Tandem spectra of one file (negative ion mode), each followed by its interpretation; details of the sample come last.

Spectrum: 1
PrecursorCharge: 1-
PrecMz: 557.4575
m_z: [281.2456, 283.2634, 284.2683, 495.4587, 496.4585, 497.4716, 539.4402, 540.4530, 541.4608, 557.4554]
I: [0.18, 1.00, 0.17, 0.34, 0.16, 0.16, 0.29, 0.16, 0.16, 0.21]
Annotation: Tentative formulas, best first: C33H65O4S- (score 0.17, explains 52%). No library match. Eluted at 10.6 min. CE 42.

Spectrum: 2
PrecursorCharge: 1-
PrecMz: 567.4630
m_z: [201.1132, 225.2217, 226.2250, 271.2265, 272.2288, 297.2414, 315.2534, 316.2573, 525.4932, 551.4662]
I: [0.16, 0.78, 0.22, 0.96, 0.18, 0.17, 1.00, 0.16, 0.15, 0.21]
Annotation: Formula: undetermined. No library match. Eluted at 10.6 min. CE 43.

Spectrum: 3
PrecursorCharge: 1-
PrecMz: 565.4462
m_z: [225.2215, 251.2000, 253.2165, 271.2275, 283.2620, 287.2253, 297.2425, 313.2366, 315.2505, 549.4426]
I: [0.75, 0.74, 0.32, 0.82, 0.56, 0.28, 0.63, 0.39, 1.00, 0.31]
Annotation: Best ion formula, uncertain: C34H61O6-. A better scan would help confirm this. Eluted at 10.2 min. CE 43.

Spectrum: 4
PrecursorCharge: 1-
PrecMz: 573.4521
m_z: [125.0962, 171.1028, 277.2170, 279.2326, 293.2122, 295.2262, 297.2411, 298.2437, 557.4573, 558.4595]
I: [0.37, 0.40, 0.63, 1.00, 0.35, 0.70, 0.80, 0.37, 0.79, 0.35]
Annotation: Best ion formula, uncertain: C36H61O5-. A better scan would help confirm this. Eluted at 10.5 min. CE 43.

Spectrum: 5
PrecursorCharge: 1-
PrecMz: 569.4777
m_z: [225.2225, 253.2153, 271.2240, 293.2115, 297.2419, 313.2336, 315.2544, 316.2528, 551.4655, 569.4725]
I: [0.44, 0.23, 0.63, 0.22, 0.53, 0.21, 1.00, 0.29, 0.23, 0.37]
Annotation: Mass differences fit H2O to 551.4655. Best ion formula, uncertain: C34H65O6-. A better scan would help confirm this. Eluted at 10.4 min. CE 43.

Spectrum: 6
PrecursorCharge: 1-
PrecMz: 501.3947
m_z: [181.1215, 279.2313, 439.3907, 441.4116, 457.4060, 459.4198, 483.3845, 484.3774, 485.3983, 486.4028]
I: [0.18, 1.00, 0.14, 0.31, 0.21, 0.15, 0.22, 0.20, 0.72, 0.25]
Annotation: Mass differences fit H2O to 483.3845, CO2 to 457.4060. Best ion formula, uncertain: C32H53O4-. A better scan would help confirm this. Eluted at 10.4 min. CE 38.

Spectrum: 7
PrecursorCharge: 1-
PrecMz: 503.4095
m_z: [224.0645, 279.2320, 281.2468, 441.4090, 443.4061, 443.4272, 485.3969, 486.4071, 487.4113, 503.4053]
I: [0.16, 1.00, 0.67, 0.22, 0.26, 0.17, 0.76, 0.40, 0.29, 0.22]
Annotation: Mass differences fit H2O to 485.3969. Best ion formula, uncertain: C32H55O4-. A better scan would help confirm this. Eluted at 10.4 min. CE 38.

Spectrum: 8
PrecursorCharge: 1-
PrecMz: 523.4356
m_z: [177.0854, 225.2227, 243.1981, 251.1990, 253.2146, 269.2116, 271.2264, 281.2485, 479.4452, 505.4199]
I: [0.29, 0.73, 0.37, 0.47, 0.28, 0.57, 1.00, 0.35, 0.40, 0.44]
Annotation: Mass differences fit CO2 to 479.4452. Best ion formula, uncertain: C32H59O5-. A better scan would help confirm this. Eluted at 10.5 min. CE 39.

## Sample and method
Source: Homo sapiens
MS platform: Agilent 6550 QTOF
Preparation in this study: Chloroform-methanol (2:1) extraction split into aqueous and organic fractions, reconstituted in methanol-water with reserpine internal standard; HILIC and RPLC on Agilent 6550 Q-TOF, positive and negative ionization.
Clinical group: unexplained infertility
Method: RPLC negative mode
Material: follicular fluid
Run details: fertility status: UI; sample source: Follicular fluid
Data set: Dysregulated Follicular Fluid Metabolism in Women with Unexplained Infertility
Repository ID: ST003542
